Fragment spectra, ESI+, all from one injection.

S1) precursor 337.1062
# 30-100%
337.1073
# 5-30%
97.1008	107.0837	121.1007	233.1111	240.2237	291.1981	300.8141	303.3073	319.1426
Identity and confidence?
Fragments with one fitting formula: 121.1007 C9H13+, 97.1008 C7H13+. Eluted at 8.5 min.

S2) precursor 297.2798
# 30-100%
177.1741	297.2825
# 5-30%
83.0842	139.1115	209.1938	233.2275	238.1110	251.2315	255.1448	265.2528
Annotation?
Precursor loses CH4O to 265.2528. Fragments with one fitting formula: 83.0842 C6H11+. Eluted at 8.7 min.

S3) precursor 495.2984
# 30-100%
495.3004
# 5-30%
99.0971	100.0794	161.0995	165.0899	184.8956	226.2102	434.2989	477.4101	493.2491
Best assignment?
Ion formula C29H45NaO3P+; adduct and structure open. This ion alone may not settle the call. Eluted at 8.5 min.

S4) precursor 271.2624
# 30-100%
243.2296 [C15H31O2+ (C2H4 lost)]	271.2643 [precursor]
# 5-30%
83.0443	139.1062	168.1151	211.2093
# 0-5%
261.2364
Identity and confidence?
Tentatively the lipid FA 15:0 ethyl ester (C17H34O2, [M+H]+). Eluted at 8.5 min.

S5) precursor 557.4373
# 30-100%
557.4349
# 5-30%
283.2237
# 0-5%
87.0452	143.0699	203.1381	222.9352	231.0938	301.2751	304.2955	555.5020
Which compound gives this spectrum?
Ion formula probably C30H62NaO7+. This ion alone may not settle the call. Eluted at 8.6 min.

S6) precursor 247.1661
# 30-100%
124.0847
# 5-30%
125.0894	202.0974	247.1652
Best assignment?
Ion formula probably C14H24NaO2+. Eluted at 8.7 min.

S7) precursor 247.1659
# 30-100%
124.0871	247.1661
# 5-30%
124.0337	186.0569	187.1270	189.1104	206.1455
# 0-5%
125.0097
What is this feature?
Possibly a dimer of the ion at 124.0871. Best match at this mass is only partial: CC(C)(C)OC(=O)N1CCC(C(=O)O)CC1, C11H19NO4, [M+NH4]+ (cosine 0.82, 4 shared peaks). Eluted at 8.7 min.

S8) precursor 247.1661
# 30-100%
124.0859 [C6H10N3+]	247.1678 [precursor]
# 5-30%
177.1186	187.1002	189.1080
What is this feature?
Ion formula C12H19N6+; adduct and structure open. A better scan would help confirm this. Eluted at 8.5 min.

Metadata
Organism or sample type: Homo sapiens
Instrument: maXis
Preparation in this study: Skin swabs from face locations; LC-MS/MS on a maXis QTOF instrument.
Sample metadata: material: facial skin swab; time: day 14, 24 hours after use; treatment: Colgate facial cleanser
Title: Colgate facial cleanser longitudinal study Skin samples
